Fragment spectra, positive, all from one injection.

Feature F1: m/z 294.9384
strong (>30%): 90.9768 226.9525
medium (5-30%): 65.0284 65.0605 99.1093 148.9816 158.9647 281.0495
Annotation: Likely inorganic or metal-containing ion. It comes off at 713 s. Energy setting: 53.

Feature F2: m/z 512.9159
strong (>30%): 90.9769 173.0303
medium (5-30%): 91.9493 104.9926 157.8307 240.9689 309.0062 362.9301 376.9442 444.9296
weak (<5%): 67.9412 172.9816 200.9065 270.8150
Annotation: Likely inorganic or metal-containing ion. It comes off at 709 s. Energy setting: 53.

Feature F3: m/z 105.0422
strong (>30%): 64.0162 [C2H3NNa+ loss of C2H3N]
weak (<5%): 57.0078 58.3581 62.6340 72.4495 77.4204
Annotation: The ion is C4H6N2Na+. Likely class: Azoles. This ion alone may not settle the call. It comes off at 706 s. Energy setting: 53.

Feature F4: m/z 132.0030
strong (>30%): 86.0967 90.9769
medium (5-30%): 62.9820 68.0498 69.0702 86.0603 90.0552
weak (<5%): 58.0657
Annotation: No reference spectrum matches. No formula scored well. It comes off at 713 s. Energy setting: 53.

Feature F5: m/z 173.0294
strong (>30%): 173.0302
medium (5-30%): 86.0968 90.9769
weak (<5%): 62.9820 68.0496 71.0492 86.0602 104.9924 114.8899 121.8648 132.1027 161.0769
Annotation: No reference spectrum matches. No formula scored well. It comes off at 703 s. Energy setting: 53.

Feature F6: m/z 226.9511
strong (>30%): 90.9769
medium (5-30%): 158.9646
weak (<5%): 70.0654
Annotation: Reads as salt cluster ion (C3HO4F3Na3+). It comes off at 712 s. Energy setting: 53.

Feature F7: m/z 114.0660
strong (>30%): 114.0666 [C4H8N3O+ (precursor)]
medium (5-30%): 68.0498 86.0716 [C3H8N3+ loss of CO]
Annotation: Ion C4H8N3O+, likely [M+H]+ of C4H7N3O; structure open. A better scan would help confirm this. It comes off at 710 s. Energy setting: 53.
Ranked candidates: Creatinine, CN1CC(=O)NC1=N as [M+H]+, p=44% | Creatine, CN(CC(=O)O)C(=N)N as [M+H-H2O]+, p=4% | something else, p=52%

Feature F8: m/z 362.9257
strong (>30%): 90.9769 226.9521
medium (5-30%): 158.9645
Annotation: Likely inorganic or metal-containing ion. It comes off at 713 s. Energy setting: 53.

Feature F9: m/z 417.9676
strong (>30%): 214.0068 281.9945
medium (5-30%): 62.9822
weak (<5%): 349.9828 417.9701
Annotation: Reads as salt cluster ion (C8H10NO10Na6+). It comes off at 703 s. Energy setting: 53.

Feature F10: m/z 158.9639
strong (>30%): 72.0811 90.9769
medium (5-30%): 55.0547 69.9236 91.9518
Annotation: Likely inorganic or metal-containing ion. It comes off at 713 s. Energy setting: 53.

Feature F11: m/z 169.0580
strong (>30%): 84.0446 [C4H6NO+ loss of CH4NNaO2] 130.0503 [C5H8NO3+ loss of H2NNa]
medium (5-30%): 56.0500 [C3H6N+ loss of C2H4NNaO3]
Annotation: Ion C5H10N2NaO3+, likely [M+Na]+ of C5H10N2O3; structure open. It comes off at 722 s. Energy setting: 53.
Ranked candidates for C5H10N2O3 [M+Na]+: Glutamine, NC(=O)CCC(N)C(=O)O, p=19% | something else, p=81%

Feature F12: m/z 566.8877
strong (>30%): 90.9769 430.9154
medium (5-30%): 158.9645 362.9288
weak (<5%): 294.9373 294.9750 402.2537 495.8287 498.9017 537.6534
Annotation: Likely inorganic or metal-containing ion. It comes off at 716 s. Energy setting: 53.

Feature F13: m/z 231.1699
strong (>30%): 60.0812 [C3H10N+ protonated trimethylamine] 67.0546 [C5H7+ loss of C6H16N2O3] 84.0810 [C5H10N+ loss of C6H13NO3] 231.1710 [C11H23N2O3+ (precursor)]
medium (5-30%): 56.0499 [C3H6N+ loss of C8H17NO3] 58.0655 [C3H8N+ dimethyliminium] 60.0447 [C2H6NO+ loss of C9H17NO2] 74.0238 [C2H4NO2+ loss of C9H19NO] 85.0651 [C5H9O+ loss of C6H14N2O2] 86.0966 [C5H12N+ loss of C6H11NO3] 91.9482 126.0916 [C7H12NO+ loss of C4H11NO2] 130.0868 [C6H12NO2+ loss of C5H11NO]
weak (<5%): 69.0701 [C5H9+ loss of C6H14N2O3]
Annotation: Likely (5-acetamido-5-carboxypentyl)-trimethylazanium, CC(=O)NC(CCCC[N+](C)(C)C)C(=O)O (C11H23N2O3, [M]+). Likely class: Carboxylic acids and derivatives. It comes off at 707 s. Energy setting: 53.
Ranked candidates for C11H23N2O3 [M]+: (5-acetamido-5-carboxypentyl)-trimethylazanium, CC(=O)NC(CCCC[N+](C)(C)C)C(=O)O, p=76% | something else, p=24%

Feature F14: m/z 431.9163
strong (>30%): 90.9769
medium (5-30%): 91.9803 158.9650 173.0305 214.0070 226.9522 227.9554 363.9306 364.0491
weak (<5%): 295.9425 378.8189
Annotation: Likely inorganic or metal-containing ion. It comes off at 706 s. Energy setting: 53.

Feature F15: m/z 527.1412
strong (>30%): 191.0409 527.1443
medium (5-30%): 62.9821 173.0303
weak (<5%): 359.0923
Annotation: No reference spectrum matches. Ranked ion formulas (unconfirmed): C27H24N2NaO8+ (score 0.23, explains 82%). It comes off at 719 s. Energy setting: 53.

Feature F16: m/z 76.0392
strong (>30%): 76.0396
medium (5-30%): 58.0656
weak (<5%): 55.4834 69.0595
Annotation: Tentative composition C2H6NO2+. A better scan would help confirm this. It comes off at 722 s. Energy setting: 53.

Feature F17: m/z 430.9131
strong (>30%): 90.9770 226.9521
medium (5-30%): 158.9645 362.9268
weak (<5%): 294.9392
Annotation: Likely inorganic or metal-containing ion. It comes off at 716 s. Energy setting: 53.

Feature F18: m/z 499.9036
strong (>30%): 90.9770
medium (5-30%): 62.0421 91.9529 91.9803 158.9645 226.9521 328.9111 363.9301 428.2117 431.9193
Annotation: Likely inorganic or metal-containing ion. It comes off at 710 s. Energy setting: 53.

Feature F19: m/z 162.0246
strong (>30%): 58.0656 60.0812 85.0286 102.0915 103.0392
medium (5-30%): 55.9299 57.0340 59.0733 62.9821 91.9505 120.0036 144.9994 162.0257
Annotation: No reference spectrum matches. No formula scored well. It comes off at 703 s. Energy setting: 53.

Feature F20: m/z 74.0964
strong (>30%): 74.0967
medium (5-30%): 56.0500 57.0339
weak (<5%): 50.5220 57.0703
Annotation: Tentative composition C4H12N+. It comes off at 713 s. Energy setting: 53.

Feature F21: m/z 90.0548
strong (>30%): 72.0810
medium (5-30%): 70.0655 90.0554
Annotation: The ion is C3H8NO2+. Some main peaks are unassigned, so the spectrum may be mixed. It comes off at 706 s. Energy setting: 53.

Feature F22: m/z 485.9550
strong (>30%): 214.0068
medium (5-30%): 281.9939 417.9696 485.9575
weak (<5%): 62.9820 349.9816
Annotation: Reads as salt cluster ion (C9H11NO12Na7+). It comes off at 704 s. Energy setting: 53.

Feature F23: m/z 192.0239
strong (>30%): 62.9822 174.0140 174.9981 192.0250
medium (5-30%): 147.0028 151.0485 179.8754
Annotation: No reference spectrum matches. No formula scored well. Neutral losses: NH3 to 174.9981, H2O to 174.0140, CH3NO to 147.0028, C5H7NO3 to 62.9822. It comes off at 703 s. Energy setting: 53.

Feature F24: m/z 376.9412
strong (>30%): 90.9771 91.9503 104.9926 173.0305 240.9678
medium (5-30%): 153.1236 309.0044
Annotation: Reads as salt cluster ion (C6H7O10Na6+). It comes off at 709 s. Energy setting: 53.

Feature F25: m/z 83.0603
strong (>30%): 56.0500 [C3H6N+ loss of HCN]
Annotation: Ion C4H7N2+, likely [M+H]+ of C4H6N2; structure open. It comes off at 717 s. Energy setting: 53.
Ranked candidates for C4H6N2 [M+H]+: Fomepizole, Cc1cn[nH]c1, p=37% | 1-Methylimidazole, Cn1ccnc1, p=13% | 4-methylimidazole, Cc1cnc[nH]1, p=5% | something else, p=45%

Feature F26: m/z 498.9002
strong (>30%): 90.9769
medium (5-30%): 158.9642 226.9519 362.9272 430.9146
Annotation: Likely inorganic or metal-containing ion. It comes off at 716 s. Energy setting: 53.

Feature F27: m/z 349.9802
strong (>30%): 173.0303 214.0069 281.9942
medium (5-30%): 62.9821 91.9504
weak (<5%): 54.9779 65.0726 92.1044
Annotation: Reads as salt cluster ion (C7H9NO8Na5+). It comes off at 703 s. Energy setting: 53.

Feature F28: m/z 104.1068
strong (>30%): 58.0656 [C3H8N+ dimethyliminium] 60.0812 [C3H10N+ protonated trimethylamine] 104.1073 [C5H14NO+ (precursor)]
medium (5-30%): 59.0733 64.0162
Annotation: Likely Choline, C[N+](C)(C)CCO (C5H14NO, [M]+). Likely class: Organonitrogen compounds. It comes off at 710 s. Energy setting: 53.
Ranked candidates for C5H14NO [M]+: Choline, C[N+](C)(C)CCO, p=72% | something else, p=28%

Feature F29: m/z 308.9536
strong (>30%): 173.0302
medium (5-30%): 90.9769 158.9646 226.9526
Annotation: Likely inorganic or metal-containing ion. A better scan would help confirm this. The spectrum may be mixed. It comes off at 703 s. Energy setting: 53.

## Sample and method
Sample origin: Rattus norvegicus
Instrument: Thermo Q Exactive Orbitrap
Health: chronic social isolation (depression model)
Material: serum
Time: 3 weeks treatment
Treatment: fluoxetine
Dose: 15 mg/kg/day
Sample: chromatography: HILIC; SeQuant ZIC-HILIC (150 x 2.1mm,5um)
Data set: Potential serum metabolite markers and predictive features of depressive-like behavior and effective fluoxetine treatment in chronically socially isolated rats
